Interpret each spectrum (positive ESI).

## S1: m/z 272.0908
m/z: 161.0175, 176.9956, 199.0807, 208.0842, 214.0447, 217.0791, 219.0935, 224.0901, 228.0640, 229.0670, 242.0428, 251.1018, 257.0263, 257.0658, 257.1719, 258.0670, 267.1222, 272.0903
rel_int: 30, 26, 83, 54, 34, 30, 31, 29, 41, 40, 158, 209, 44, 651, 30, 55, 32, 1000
assignment: -, -, -, -, -, -, -, -, C13H10NO3+ loss of C2H4O, -, C13H8NO4+ loss of C2H6, -, -, -, -, -, -, C15H14NO4+ (precursor)
Ion C15H14NO4+, likely [M+H]+ of C15H13NO4; structure open. It comes off at 262 s.

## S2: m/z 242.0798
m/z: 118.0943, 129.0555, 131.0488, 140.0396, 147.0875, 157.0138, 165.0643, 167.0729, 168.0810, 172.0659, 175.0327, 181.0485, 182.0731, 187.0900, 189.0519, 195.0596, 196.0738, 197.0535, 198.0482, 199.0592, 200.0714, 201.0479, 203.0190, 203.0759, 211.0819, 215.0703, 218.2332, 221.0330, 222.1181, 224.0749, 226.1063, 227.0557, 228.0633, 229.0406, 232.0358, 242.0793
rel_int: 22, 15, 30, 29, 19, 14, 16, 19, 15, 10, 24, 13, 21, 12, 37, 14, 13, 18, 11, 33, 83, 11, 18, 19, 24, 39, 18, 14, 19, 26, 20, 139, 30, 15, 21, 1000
Tentative composition C14H12NO3+. It comes off at 254 s.

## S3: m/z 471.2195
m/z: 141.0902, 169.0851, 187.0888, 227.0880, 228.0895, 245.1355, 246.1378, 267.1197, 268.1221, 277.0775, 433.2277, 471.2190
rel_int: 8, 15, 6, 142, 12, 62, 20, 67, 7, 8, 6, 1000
assignment: C8H13O2+, C9H13O3+, -, -, -, -, -, -, -, -, -, C21H36NaO10+ (precursor)
Tentative composition C21H36NaO10+. It comes off at 251 s.
Ranked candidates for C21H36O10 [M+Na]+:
CC(O)COC(=O)CCCCC(=O)OCC(C)OC(=O)CCCCC(=O)OCC(C)O (in silico) (0.08)
CC(COC(=O)CCCCC(=O)OCCCO)OC(=O)CCCCC(=O)OCCCO (in silico) (0.04)
not listed (0.88)

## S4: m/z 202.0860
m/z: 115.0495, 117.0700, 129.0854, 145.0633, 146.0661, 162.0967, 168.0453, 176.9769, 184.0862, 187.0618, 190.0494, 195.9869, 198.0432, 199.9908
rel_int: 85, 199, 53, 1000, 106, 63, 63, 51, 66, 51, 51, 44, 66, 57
assignment: -, C9H9+ loss of C3H3NO2, -, C10H9O+ loss of C2H3NO, -, -, -, -, -, -, -, -, -, -
Tentative composition C12H12NO2+. This scan alone may not settle the call. It comes off at 248 s.

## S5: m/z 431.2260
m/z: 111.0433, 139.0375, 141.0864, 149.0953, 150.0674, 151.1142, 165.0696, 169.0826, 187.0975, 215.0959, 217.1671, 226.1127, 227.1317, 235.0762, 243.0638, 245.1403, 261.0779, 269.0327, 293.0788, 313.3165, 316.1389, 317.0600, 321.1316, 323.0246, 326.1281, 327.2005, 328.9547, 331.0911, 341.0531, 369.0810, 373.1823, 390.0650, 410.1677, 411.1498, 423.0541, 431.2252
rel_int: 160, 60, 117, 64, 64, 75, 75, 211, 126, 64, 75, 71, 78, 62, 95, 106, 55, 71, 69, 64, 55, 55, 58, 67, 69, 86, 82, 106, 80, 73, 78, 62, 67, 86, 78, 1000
Tentative composition C21H35O9+. This scan alone may not settle the call. It comes off at 252 s.

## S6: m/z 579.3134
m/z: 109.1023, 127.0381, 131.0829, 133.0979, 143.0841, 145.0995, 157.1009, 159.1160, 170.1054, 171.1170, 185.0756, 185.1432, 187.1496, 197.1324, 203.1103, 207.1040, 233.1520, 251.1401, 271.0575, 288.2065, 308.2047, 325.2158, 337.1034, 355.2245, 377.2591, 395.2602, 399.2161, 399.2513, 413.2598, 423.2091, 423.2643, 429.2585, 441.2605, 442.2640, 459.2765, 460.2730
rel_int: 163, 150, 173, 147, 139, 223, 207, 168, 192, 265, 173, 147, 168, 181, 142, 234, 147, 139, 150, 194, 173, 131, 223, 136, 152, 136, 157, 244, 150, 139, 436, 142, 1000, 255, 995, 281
Tentative composition C31H47O10+. This scan alone may not settle the call. It comes off at 256 s.

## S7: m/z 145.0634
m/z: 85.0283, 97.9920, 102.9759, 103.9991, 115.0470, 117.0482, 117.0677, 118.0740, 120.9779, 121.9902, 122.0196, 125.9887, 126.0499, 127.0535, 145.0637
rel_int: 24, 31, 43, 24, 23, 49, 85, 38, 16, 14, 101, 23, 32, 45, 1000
Tentative composition C10H9O+. Possibly formed in the source. It comes off at 247 s.

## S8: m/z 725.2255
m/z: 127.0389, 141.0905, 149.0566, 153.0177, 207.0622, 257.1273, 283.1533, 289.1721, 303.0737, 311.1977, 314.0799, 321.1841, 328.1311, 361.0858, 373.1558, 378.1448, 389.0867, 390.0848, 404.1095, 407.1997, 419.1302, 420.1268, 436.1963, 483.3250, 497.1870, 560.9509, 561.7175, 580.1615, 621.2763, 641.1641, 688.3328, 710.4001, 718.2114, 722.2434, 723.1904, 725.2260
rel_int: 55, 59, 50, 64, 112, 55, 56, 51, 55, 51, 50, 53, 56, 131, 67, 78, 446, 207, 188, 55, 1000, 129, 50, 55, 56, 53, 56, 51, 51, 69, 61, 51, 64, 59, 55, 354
assignment: C6H7O3+, C8H13O2+, -, C7H5O4+, C11H11O4+, -, C15H23O5+, -, -, C21H27O2+, -, C22H25O2+, -, -, C28H21O+, -, -, -, -, C22H31O7+, C21H23O9+, -, -, -, C20H33O14+, -, -, -, -, C28H33O17+ loss of C5H8O, -, -, -, -, -, C33H41O18+ (precursor)
Tentative composition C33H41O18+. It comes off at 245 s.
Ranked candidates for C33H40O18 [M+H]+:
Natsudaidain 3-(4-O-3-hydroxy-3-methylglutaroylglucoside), COc1ccc(-c2oc3c(OC)c(OC)c(OC)c(OC)c3c(=O)c2OC2OC(CO)C(OC(=O)CC(C)(O)CC(=O)O)C(O)C2O)cc1OC (0.18)
COc1ccc(-c2oc3c(OC)c(OC)c(OC)c(OC)c3c(=O)c2OC2OC(COC(=O)CC(C)(O)CC(=O)O)C(O)C(O)C2O)cc1OC (0.04)
not listed (0.78)

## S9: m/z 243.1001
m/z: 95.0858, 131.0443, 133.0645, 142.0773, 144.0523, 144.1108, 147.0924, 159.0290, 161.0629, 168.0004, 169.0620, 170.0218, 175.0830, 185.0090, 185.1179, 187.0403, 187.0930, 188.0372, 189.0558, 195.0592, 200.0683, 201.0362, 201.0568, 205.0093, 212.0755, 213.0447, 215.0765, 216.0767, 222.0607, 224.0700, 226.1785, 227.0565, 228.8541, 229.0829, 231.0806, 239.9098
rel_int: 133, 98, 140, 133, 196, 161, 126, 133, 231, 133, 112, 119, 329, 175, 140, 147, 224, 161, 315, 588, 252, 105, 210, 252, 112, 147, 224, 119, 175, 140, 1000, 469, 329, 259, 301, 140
Fragments with one fitting formula: 95.0858 C7H11+. No confident formula. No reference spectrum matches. It comes off at 256 s.

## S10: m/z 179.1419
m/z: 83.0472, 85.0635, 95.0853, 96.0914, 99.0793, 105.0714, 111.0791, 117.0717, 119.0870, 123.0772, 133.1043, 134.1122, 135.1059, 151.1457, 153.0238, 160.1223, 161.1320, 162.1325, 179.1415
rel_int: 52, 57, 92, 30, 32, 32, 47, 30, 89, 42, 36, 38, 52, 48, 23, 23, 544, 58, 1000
assignment: C5H7O+ loss of C7H12, C5H9O+ loss of C7H10, C7H11+ loss of C5H8O, -, C6H11O+ loss of C6H8, -, C7H11O+ loss of C5H8, -, -, -, -, -, -, C11H19+ loss of CO, -, -, C12H17+ loss of H2O, -, C12H19O+ (precursor)
Ion C12H19O+, likely [M+H]+ of C12H18O; structure open. It comes off at 259 s.
Ranked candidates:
2-butyl-2,3,4,5-tetrahydro-1-benzofuran, CCCCC1CC2=C(C=CCC2)O1 as [M+H]+ (0.09)
6-Dodecen-4-olide, CCCCCC=CCC1CCC(=O)O1 as [M+H-H2O]+ (0.09)
5-hexylidene-4-methylcyclopent-2-en-1-one, CCCCCC=C1C(=O)C=CC1C as [M+H]+ (0.08)
Bicyclo[4.3.0]nonan-2-one, 8-isopropylidene-, CC(C)=C1CC2CCCC(=O)C2C1 as [M+H]+ (0.05)
not listed (0.69)

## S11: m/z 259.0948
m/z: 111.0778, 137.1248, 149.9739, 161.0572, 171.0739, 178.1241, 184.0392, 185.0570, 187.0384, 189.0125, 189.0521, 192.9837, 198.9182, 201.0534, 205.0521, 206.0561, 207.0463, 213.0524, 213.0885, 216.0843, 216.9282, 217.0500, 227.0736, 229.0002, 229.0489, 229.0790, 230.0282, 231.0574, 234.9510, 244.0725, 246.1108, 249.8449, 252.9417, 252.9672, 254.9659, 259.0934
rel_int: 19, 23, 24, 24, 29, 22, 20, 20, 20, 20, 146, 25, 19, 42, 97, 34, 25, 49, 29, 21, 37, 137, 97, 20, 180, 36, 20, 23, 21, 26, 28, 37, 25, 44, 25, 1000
Ion formula C15H15O4+; adduct and structure open. It comes off at 259 s.

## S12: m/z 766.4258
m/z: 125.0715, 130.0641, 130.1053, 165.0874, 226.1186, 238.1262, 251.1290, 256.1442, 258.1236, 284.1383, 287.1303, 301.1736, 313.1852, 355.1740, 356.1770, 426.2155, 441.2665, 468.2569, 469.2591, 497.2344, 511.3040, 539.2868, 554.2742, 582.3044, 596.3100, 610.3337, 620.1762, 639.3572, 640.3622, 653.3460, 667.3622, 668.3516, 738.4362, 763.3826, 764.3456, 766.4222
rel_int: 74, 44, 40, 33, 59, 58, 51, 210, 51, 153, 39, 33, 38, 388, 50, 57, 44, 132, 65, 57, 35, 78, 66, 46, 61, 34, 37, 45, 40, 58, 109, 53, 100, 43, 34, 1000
assignment: C6H9N2O+, C9H8N+, -, -, -, -, -, -, -, -, -, -, -, -, -, -, -, -, -, -, -, -, -, -, -, -, -, -, -, -, -, -, -, -, -, C38H56N9O8+ (precursor)
Ion C38H56N9O8+, likely [M+H]+ of C38H55N9O8; structure open. It comes off at 254 s.

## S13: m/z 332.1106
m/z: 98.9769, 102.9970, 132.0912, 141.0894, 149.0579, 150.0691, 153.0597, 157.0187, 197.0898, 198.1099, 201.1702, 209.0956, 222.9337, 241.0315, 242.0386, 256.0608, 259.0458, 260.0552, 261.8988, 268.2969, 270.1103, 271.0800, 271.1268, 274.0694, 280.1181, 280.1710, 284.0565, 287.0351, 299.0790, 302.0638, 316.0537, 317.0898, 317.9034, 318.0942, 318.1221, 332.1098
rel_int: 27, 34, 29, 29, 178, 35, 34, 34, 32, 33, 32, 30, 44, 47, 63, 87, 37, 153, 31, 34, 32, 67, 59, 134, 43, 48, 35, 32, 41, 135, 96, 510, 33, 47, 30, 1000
assignment: -, -, -, C8H13O2+ loss of C9H5NO4, C9H9O2+ loss of C8H9NO4, -, -, -, -, -, -, C15H13O+ loss of C2H5NO5, -, -, -, C14H10NO4+ loss of C3H8O2, -, C13H10NO5+ loss of C4H8O, -, -, C16H16NO3+ loss of CH2O3, -, -, C14H12NO5+ loss of C3H6O, -, -, -, -, -, C15H12NO6+ loss of C2H6, -, -, -, -, -, C17H18NO6+ (precursor)
Ion C17H18NO6+, likely [M+H]+ of C17H17NO6; structure open. It comes off at 257 s.
Ranked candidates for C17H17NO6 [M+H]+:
1,6-dihydroxy-3,4,5-trimethoxy-10-methylacridin-9-one, COc1cc(O)c2c(=O)c3ccc(O)c(OC)c3n(C)c2c1OC (0.13)
Citibrasine, COc1c(OC)c(OC)c2c(c1O)c(=O)c1cccc(O)c1n2C (0.07)
Atalafoline, COc1ccc2c(=O)c3c(O)c(OC)c(O)cc3n(C)c2c1OC (0.04)
not listed (0.76)

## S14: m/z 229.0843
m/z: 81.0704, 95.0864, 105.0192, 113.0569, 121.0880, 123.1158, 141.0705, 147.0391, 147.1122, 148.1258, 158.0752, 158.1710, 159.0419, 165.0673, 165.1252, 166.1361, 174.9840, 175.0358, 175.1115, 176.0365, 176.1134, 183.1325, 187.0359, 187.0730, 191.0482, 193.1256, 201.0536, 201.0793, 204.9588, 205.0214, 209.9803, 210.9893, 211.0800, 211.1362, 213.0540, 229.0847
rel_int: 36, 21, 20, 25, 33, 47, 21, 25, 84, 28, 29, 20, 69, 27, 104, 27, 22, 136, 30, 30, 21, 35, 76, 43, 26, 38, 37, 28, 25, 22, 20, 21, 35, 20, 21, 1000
Tentative composition C14H13O3+. It comes off at 253 s.

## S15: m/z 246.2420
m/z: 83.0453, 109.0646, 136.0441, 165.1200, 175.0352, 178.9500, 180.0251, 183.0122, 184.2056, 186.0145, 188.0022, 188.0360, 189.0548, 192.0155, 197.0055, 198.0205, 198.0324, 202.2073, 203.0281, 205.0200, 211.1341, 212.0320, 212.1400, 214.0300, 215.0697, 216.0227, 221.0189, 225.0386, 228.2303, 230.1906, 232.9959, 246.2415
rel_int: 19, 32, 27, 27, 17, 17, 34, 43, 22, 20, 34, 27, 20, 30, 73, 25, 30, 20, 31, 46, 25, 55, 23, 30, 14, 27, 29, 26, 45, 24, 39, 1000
Tentative composition C14H32NO2+. It comes off at 252 s.

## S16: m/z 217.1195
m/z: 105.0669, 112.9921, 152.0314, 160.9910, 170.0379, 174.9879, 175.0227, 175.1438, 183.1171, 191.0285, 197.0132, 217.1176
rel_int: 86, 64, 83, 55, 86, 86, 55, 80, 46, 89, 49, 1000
Ion formula C12H18NaO2+; adduct and structure open. Another ion of the same compound would help confirm this. It comes off at 257 s.

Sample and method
Sample origin: Citrus sinensis
Mass spectrometer: maXis 4G
Preparation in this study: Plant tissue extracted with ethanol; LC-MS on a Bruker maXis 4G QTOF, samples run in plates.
Run details: genotype: rootstock: Swingle; hlb disease rating: 5; strain: Valencia; material: Budwood
Data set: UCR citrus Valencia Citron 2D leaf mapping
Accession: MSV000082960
